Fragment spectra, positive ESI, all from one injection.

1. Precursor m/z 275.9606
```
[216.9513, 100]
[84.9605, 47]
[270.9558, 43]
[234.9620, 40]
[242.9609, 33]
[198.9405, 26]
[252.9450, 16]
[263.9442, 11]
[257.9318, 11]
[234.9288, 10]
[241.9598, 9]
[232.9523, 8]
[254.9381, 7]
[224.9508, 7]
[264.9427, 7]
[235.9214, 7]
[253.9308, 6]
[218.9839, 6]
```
Likely inorganic or metal-containing ion. (p = 0.80). RT = 79 s

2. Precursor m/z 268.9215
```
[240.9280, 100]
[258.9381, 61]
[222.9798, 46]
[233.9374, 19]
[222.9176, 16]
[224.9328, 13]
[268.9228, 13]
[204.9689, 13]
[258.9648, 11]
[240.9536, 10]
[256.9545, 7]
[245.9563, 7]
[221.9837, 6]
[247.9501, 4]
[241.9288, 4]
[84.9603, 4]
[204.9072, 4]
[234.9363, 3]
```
Likely inorganic or metal-containing ion. (p = 0.80). RT = 80 s

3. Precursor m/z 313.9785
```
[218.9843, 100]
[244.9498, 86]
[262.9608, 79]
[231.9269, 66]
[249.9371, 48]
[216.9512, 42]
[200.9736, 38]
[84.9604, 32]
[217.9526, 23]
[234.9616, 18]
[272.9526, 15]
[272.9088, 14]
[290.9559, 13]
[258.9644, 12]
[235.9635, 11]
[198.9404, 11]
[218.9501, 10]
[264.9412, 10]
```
Likely inorganic or metal-containing ion. (p = 0.80). RT = 78 s

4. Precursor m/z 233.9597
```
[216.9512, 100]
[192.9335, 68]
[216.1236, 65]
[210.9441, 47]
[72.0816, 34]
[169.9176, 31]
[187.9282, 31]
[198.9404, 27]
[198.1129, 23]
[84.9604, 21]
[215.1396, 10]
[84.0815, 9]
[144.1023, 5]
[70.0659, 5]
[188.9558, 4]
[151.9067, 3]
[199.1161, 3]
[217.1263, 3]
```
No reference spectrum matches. No formula scored well. RT = 80 s

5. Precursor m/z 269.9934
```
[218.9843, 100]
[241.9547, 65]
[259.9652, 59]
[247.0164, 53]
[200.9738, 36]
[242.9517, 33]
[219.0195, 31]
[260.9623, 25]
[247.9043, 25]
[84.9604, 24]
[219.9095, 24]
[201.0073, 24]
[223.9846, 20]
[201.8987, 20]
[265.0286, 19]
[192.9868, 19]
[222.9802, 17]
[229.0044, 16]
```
Likely inorganic or metal-containing ion. (p = 0.80). RT = 77 s

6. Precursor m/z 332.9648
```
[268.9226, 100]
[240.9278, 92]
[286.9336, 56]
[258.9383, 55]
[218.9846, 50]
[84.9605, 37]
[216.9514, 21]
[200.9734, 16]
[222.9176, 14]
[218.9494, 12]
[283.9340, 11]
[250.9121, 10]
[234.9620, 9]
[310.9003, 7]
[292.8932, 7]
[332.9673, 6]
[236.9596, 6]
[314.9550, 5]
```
Likely inorganic or metal-containing ion. (p = 0.80). RT = 79 s

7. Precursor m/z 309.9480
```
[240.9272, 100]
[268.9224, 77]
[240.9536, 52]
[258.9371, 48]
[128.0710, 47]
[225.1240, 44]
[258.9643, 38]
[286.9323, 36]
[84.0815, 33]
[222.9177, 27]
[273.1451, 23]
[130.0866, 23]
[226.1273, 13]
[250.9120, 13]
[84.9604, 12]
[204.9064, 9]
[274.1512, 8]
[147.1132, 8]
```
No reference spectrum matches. No formula scored well. Low-mass fragments fit 84.0815 C5H10N+. RT = 79 s

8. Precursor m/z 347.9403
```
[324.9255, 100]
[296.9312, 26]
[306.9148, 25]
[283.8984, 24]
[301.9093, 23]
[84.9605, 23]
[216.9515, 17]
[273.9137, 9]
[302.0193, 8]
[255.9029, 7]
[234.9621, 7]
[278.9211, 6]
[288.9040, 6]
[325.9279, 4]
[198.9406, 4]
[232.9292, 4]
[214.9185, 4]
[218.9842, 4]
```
Likely inorganic or metal-containing ion. (p = 0.80). RT = 79 s

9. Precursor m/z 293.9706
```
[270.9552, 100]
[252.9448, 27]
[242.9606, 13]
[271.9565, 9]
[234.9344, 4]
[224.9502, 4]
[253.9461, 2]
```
Likely inorganic or metal-containing ion. (p = 0.80). RT = 79 s

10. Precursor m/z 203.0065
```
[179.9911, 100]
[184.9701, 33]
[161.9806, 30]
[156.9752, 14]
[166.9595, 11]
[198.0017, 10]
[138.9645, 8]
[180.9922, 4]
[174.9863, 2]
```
Likely inorganic or metal-containing ion. (p = 0.80). RT = 80 s

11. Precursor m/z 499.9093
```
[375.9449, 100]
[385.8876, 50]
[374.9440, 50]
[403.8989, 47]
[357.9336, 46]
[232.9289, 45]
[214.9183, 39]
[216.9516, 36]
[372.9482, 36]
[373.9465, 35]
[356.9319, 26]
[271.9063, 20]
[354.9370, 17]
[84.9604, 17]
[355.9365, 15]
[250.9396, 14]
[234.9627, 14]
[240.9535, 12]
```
Likely inorganic or metal-containing ion. (p = 0.80). RT = 78 s

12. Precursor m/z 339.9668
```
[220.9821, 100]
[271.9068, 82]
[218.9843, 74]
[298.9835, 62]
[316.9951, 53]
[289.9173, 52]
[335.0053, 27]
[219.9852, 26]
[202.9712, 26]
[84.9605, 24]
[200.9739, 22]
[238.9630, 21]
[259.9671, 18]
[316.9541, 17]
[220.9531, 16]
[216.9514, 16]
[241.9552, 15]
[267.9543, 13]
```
Likely inorganic or metal-containing ion. (p = 0.65). RT = 78 s

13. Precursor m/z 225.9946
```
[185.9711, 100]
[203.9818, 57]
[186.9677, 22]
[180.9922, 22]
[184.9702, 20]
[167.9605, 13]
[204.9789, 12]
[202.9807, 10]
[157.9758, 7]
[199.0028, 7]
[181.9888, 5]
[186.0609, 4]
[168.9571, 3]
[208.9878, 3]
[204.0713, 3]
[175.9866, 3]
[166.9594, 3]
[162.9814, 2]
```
Likely inorganic or metal-containing ion. (p = 0.80). RT = 80 s

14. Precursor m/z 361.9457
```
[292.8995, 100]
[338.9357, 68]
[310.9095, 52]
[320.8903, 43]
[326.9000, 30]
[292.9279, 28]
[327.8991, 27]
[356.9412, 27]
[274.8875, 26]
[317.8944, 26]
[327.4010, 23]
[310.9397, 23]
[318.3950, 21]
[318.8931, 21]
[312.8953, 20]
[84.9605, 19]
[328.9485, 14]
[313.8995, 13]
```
Likely inorganic or metal-containing ion. (p = 0.80). RT = 80 s

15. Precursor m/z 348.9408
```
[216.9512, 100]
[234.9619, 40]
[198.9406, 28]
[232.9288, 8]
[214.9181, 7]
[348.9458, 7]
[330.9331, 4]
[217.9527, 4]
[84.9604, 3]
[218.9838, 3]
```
Likely inorganic or metal-containing ion. (p = 0.80). RT = 77 s

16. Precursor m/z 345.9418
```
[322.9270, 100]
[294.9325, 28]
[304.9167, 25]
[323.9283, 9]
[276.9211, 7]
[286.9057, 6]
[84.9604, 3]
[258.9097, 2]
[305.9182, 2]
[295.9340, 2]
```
Likely inorganic or metal-containing ion. (p = 0.80). RT = 79 s

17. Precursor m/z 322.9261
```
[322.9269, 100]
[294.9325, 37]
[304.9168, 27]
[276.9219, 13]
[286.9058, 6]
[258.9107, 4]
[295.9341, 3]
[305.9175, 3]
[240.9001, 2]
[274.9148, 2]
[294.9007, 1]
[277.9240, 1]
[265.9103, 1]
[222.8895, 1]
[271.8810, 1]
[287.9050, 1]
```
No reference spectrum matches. No formula scored well. Losses from the precursor: H2O to 304.9168, CO to 294.9325, 2 H2O to 286.9058, CH2O2 to 276.9219. RT = 80 s

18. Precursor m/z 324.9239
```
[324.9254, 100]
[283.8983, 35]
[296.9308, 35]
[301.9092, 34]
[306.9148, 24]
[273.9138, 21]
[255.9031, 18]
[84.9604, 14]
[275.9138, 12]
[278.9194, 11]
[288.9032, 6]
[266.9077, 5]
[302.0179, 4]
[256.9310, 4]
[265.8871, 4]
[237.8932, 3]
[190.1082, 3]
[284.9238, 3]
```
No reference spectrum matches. No formula scored well. Losses from the precursor: H2O to 306.9148, CO to 296.9308, 2 H2O to 288.9032, CH2O2 to 278.9194. RT = 79 s

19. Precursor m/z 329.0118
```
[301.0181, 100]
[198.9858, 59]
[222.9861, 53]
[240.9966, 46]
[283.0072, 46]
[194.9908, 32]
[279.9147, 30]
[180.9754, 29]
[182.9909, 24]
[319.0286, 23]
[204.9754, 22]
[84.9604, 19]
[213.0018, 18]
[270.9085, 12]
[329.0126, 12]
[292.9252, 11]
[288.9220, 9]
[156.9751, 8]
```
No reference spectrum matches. No formula scored well. Losses from the precursor: CO to 301.0181, CH2O2 to 283.0072. RT = 80 s

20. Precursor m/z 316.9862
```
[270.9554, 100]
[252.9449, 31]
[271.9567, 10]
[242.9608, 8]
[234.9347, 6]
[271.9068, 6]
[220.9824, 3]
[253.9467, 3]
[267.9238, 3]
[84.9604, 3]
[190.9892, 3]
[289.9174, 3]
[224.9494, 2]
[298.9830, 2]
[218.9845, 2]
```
Likely inorganic or metal-containing ion. (p = 0.80). RT = 78 s

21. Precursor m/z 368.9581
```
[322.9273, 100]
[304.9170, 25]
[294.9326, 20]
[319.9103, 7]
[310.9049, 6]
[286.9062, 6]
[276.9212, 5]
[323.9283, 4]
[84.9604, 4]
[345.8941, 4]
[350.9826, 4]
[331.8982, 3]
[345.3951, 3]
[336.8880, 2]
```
Likely inorganic or metal-containing ion. (p = 0.80). RT = 80 s

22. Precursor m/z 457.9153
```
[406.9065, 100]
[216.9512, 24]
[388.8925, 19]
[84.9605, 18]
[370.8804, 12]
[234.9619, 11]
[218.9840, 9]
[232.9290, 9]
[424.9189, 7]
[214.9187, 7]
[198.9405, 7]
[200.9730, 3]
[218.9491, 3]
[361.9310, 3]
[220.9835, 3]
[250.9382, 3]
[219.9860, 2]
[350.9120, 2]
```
Likely inorganic or metal-containing ion. (p = 0.80). RT = 79 s

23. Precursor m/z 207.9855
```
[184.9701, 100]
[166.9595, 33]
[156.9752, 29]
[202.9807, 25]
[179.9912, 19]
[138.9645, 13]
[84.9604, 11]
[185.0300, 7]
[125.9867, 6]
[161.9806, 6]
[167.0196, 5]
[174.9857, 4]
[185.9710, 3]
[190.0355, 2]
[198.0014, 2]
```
Likely inorganic or metal-containing ion. (p = 0.80). RT = 80 s

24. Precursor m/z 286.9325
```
[240.9282, 100] <C7H2BrF4+>
[268.9227, 52] <C8H2BrF4O+>
[258.9375, 45]
[222.9177, 27]
[286.9333, 26] <C8H4BrF4O2+ precursor>
[240.9537, 17]
[258.9649, 12]
[250.9119, 9] <C8BrF4+>
[204.9066, 9]
[231.9229, 7]
[241.9279, 6]
[84.9605, 4]
[263.9452, 4]
[269.9225, 4]
[263.9027, 3]
[241.9550, 2]
[275.9068, 2]
[259.9382, 2]
```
Tentative composition C8H4BrF4O2+. (p = 0.58). RT = 80 s

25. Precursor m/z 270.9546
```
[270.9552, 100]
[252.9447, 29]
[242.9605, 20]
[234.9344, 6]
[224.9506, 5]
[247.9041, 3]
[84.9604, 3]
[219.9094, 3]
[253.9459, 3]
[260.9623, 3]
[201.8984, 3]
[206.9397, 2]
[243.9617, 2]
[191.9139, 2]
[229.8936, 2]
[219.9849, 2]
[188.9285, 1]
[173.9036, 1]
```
Likely inorganic or metal-containing ion. (p = 0.80). RT = 79 s

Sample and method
Source given for the study: cereal vinegar sediment (food)
MS platform: Q Exactive HF-X
Method: positive mode, HSS T3, Q Exactive HF-X
Material: cereal vinegar sediment
Extract: 80% methanol
Dataset: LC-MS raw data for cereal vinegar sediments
